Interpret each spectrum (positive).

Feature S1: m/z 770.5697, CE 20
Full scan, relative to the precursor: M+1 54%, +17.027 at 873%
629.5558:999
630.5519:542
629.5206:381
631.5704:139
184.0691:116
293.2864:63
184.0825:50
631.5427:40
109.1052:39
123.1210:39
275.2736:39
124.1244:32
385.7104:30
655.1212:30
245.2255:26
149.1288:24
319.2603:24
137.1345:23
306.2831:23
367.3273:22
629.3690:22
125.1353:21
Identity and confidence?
The ion is C43H81NO8P+. RT 4.7 min.

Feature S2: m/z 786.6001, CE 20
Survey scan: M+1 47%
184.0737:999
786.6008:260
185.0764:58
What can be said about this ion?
Ion formula probably C44H85NO8P+. Likely class: Glycerophospholipids. RT 4.7 min.
Peak assignments: 184.0737 C5H15NO4P+; 786.6008 C44H85NO8P+ precursor

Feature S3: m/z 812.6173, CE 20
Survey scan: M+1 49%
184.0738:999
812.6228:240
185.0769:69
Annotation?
Ion C46H87NO8P+, likely [M+H]+ of C46H86NO8P; structure open. Likely class: Glycerophospholipids. RT 4.7 min.
Peak assignments: 184.0738 C5H15NO4P+; 812.6228 C46H87NO8P+ precursor

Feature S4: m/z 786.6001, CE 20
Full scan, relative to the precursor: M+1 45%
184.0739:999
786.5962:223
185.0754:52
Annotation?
Ion formula probably C44H85NO8P+. Likely class: Glycerophospholipids. RT 4.7 min.
Peak assignments: 184.0739 C5H15NO4P+; 786.5962 C44H85NO8P+ precursor

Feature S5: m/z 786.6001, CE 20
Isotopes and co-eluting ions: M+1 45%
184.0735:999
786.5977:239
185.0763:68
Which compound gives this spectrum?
Ion formula probably C44H85NO8P+. Likely class: Glycerophospholipids. RT 4.8 min.
Peak assignments: 184.0735 C5H15NO4P+; 786.5977 C44H85NO8P+ precursor

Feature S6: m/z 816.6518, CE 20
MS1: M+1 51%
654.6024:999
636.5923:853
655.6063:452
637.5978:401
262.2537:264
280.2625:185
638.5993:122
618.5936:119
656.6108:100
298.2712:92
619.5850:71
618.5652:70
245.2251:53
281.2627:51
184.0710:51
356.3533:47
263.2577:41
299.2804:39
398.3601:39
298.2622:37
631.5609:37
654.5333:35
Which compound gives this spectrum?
A weak lead: HexCer 40:1;O4, C46H89NO10, [M+H]+. RT 4.8 min.
Peak assignments: 245.2251 C18H29+; 262.2537 C18H32N+; 280.2625 C18H34NO+; 356.3533 C22H46NO2+; 618.5652 C36H76NO6+ (C10H14O4 lost); 619.5850 C44H75O+ (C2H15NO9 lost); 636.5923 C40H78NO4+ (C6H12O6 lost); 654.6024 C40H80NO5+ (C6H10O5 lost)

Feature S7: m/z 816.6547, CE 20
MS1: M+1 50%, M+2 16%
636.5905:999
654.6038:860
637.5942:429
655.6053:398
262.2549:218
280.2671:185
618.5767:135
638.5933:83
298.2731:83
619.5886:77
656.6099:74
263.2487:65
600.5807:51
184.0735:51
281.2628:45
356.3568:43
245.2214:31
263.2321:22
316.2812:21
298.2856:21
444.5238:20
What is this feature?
A weak lead: HexCer 40:1;O4, C46H89NO10, [M+H]+. RT 4.8 min.
Peak assignments: 262.2549 C18H32N+; 298.2731 C18H36NO2+; 618.5767 C44H74O+•; 636.5905 C40H78NO4+ (C6H12O6 lost); 654.6038 C40H80NO5+ (C6H10O5 lost)

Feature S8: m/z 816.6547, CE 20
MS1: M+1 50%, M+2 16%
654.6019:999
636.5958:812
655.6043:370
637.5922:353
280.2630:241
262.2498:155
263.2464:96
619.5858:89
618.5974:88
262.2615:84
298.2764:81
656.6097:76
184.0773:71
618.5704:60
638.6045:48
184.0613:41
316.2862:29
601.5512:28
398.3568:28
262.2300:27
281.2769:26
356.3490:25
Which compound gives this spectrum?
A weak lead: HexCer 40:1;O4, C46H89NO10, [M+H]+. RT 4.8 min.
Peak assignments: 184.0613 C8H10NO4+; 280.2630 C18H34NO+; 618.5704 C36H76NO6+ (C10H14O4 lost); 618.5974 C44H76N+ (C2H14O10 lost); 619.5858 C44H75O+ (C2H15NO9 lost); 636.5958 C40H78NO4+ (C6H12O6 lost); 637.5922 C44H77O2+ (C2H13NO8 lost); 638.6045 C40H80NO4+ (C6H10O6 lost); 654.6019 C40H80NO5+ (C6H10O5 lost)

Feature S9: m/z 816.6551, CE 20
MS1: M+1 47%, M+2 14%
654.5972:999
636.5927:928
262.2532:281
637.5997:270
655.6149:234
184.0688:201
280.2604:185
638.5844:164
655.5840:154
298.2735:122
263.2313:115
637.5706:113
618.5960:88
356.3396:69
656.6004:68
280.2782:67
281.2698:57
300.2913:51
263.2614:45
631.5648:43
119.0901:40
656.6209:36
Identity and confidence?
A weak lead: HexCer 40:1;O4, C46H89NO10, [M+H]+. RT 4.9 min.
Peak assignments: 262.2532 C18H32N+; 298.2735 C18H36NO2+; 300.2913 C18H38NO2+; 618.5960 C44H76N+ (C2H14O10 lost); 636.5927 C40H78NO4+ (C6H12O6 lost); 654.5972 C44H78O3+•; 655.5840 C40H79O6+ (C6H11NO4 lost); 656.6004 C43H78NO3+ (C3H12O7 lost)

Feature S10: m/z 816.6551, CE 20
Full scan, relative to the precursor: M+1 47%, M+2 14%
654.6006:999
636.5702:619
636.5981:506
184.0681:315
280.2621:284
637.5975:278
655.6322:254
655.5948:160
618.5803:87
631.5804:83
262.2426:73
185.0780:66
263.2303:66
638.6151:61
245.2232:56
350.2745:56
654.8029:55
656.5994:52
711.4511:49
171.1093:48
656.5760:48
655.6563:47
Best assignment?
Ion C46H90NO10+, likely [M+H]+ of C46H89NO10; structure open. Likely class: Sphingolipids. A better scan would help confirm this. RT 4.9 min.
Peak assignments: 280.2621 C18H34NO+; 618.5803 C40H76NO3+ (C6H14O7 lost); 636.5702 C43H74NO2+ (C3H16O8 lost); 654.6006 C40H80NO5+ (C6H10O5 lost); 655.5948 C43H77NO3+•; 655.6563 C42H87O4+ (C4H3NO6 lost)

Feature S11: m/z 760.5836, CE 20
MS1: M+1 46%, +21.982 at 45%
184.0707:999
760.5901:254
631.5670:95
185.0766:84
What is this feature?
The ion is C42H83NO8P+. A better scan would help confirm this. RT 4.9 min.

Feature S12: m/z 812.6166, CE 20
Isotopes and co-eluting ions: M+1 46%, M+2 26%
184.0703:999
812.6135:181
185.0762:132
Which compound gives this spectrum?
The ion is C46H87NO8P+. A better scan would help confirm this. RT 4.9 min.

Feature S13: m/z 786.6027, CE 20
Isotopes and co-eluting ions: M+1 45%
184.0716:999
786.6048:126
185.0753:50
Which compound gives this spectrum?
The ion is C44H85NO8P+. A better scan would help confirm this. RT 4.9 min.

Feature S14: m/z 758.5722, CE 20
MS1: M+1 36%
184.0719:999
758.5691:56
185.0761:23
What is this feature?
Ion C42H81NO8P+, likely [M+H]+ of C42H80NO8P; structure open. RT 4.9 min.
Peak assignments: 184.0719 C5H15NO4P+; 758.5691 C42H81NO8P+ precursor

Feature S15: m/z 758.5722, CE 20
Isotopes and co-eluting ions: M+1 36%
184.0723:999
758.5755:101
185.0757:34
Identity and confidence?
A weak lead: PC 34:2, C42H80NO8P, [M+H]+. RT 4.9 min.
Peak assignments: 184.0723 C5H15NO4P+; 758.5755 C42H81NO8P+ precursor

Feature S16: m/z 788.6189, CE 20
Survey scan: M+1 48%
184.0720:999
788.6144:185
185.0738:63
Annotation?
Ion C44H87NO8P+, likely [M+H]+ of C44H86NO8P; structure open. Likely class: Glycerophospholipids. RT 4.9 min.
Peak assignments: 184.0720 C5H15NO4P+; 788.6144 C44H87NO8P+ precursor

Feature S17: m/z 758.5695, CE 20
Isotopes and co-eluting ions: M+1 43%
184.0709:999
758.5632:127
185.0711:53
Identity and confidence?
The ion is C42H81NO8P+. A better scan would help confirm this. RT 4.9 min.

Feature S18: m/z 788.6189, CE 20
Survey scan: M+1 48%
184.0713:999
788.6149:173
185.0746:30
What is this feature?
The ion is C44H87NO8P+. A better scan would help confirm this. RT 5.0 min.

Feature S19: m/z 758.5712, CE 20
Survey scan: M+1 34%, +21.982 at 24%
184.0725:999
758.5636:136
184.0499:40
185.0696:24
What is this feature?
Ion C42H81NO8P+, likely [M+H]+ of C42H80NO8P; structure open. Likely class: Glycerophospholipids. RT 5.0 min.
Peak assignments: 184.0725 C5H15NO4P+; 758.5636 C42H81NO8P+ precursor

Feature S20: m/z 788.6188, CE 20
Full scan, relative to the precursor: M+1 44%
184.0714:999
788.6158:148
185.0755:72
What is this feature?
The ion is C44H87NO8P+. A better scan would help confirm this. RT 5.0 min.

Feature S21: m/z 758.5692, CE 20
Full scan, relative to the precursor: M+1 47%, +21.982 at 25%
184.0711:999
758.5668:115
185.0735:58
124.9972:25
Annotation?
The ion is C42H81NO8P+. A better scan would help confirm this. RT 5.0 min.

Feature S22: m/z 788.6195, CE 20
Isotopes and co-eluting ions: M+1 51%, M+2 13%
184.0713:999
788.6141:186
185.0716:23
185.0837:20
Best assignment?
The ion is C44H87NO8P+. A better scan would help confirm this. RT 5.0 min.

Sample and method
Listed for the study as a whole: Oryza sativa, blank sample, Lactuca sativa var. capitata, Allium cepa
Mass spectrometer: Waters Xevo G2 Q-Tof
This injection: growth med: soil (promix and vermiculite); tissue: leaf, stem base; organism: Lactuca sativa var. capitata
Dataset: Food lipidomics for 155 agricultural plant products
